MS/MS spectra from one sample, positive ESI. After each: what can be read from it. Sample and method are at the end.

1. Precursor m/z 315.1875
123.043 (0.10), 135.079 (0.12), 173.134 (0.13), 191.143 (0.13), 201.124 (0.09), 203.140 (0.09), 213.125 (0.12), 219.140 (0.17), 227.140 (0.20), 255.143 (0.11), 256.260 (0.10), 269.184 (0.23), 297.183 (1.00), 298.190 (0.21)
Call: Reads as calcium adduct ion (CaC15H33NOS+). It comes off at 11.1 min.

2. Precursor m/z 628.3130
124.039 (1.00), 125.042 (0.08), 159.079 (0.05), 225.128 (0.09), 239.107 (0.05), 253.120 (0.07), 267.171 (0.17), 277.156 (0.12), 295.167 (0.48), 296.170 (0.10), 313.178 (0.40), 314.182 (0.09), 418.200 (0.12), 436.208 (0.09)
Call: Candidate ion formulas, none certain: C34H46NO10+ (score 0.13, explains 100%). It comes off at 9.8 min.

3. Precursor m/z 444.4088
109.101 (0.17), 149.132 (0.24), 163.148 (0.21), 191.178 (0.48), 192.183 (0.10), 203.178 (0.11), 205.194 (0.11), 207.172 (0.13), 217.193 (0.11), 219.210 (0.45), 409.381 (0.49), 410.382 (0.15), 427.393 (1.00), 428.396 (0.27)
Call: Small ions: 163.148 C12H19+. It comes off at 10.7 min.

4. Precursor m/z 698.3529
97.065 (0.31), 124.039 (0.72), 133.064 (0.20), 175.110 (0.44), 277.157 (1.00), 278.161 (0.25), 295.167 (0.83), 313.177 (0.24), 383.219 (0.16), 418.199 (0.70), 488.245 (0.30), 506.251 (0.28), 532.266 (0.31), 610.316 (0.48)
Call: Peaks explained: 418.199 C26H28NO4+, 295.167 C20H23O2+, 277.157 C20H21O+, 175.110 C12H15O+, 124.039 C6H6NO2+, 97.065 C6H9O+. Best ion formula, uncertain: C38H52NO11+. It comes off at 10.5 min.

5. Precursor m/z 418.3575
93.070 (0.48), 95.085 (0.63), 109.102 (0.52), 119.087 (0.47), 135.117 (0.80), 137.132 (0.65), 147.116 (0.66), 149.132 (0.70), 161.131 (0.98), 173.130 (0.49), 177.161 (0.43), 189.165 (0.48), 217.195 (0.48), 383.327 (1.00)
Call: Small ions: 109.102 C8H13+. It comes off at 10.9 min.

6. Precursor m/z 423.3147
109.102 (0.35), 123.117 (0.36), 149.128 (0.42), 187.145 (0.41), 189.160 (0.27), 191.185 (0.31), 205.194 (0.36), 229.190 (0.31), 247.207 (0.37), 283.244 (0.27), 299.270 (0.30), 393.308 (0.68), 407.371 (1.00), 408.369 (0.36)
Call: Small ions: 109.102 C8H13+. It comes off at 10.8 min.

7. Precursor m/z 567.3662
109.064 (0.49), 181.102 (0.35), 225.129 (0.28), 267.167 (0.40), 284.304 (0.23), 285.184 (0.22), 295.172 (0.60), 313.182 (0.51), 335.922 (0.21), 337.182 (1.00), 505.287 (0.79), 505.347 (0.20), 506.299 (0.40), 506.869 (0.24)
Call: Ion C33H52NaO6+, likely [M+Na]+ of C33H52O6; structure open. Another ion of the same compound would help confirm this. It comes off at 10.2 min.

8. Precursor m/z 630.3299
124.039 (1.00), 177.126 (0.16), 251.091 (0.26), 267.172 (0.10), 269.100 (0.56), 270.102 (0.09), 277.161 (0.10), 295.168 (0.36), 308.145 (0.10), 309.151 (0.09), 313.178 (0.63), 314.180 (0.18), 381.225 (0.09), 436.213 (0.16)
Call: Candidate ion formulas, none certain: C31H52NO10S+ (score 0.15, explains 100%); C34H48NO10+ (score 0.15, explains 97%). It comes off at 10.7 min.

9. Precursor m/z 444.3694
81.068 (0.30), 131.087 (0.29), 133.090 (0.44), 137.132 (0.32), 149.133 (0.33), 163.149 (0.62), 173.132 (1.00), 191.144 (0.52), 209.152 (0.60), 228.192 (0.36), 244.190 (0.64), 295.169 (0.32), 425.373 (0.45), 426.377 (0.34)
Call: Candidate ion formulas, none certain: C25H50NO5+ (score 0.62, explains 64%). Under C25H50NO5+: fragments: 244.190 C13H26NO3+, 209.152 C13H21O2+, 191.144 C13H19O+, 173.132 C13H17+, 163.149 C12H19+, 149.133 C11H17+. It comes off at 9.8 min.

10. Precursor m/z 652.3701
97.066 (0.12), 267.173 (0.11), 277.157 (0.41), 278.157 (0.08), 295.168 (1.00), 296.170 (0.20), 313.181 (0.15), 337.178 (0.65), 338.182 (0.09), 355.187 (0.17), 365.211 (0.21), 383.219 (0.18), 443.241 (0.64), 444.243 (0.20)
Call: Fragment formulas: 337.178 C22H25O3+, 295.168 C20H23O2+. Ion C34H54NO11+, likely [M+NH4]+ of C34H50O11; structure open. It comes off at 10.1 min.

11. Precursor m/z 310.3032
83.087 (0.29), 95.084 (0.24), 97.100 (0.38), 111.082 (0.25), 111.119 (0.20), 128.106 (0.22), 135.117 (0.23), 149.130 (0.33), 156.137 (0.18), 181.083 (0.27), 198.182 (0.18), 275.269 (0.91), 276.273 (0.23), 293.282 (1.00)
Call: Small ions: 97.100 C7H13+, 83.087 C6H11+. It comes off at 10.6 min.

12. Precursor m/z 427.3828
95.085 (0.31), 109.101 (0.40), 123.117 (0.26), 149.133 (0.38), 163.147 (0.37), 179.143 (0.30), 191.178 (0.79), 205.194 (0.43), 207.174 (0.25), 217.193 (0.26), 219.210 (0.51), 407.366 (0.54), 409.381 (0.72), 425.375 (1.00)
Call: Small ions: 149.133 C11H17+, 123.117 C9H15+. It comes off at 10.8 min.

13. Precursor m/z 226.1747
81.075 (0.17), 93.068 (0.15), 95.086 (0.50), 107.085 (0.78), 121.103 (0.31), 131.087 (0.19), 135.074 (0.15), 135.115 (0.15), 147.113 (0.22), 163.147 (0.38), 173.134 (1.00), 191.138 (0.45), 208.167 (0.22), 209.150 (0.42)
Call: Losses from the precursor: H2O + NH3 to 191.138. It comes off at 9.8 min.

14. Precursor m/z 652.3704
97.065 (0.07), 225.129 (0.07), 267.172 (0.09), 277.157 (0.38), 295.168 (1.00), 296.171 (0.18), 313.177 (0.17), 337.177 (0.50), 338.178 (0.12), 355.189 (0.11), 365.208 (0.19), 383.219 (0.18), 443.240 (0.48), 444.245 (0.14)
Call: Fragments: 337.177 C22H25O3+, 295.168 C20H23O2+. Ion C34H54NO11+, likely [M+NH4]+ of C34H50O11; structure open. It comes off at 10.5 min.

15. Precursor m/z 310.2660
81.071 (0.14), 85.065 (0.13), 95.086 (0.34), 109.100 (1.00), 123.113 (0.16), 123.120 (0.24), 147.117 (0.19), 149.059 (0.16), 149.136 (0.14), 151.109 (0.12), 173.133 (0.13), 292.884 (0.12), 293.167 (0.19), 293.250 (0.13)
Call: Small ions: 81.071 C6H9+. It comes off at 11.0 min.

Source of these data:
Source given for the study: eudicotyledons
Acquired on: Maxis II q-TOF
Study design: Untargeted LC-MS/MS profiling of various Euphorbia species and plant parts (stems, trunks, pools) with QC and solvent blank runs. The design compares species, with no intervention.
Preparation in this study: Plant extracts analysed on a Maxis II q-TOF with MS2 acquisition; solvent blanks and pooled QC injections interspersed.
Material: stem
Dataset: Various plant parts
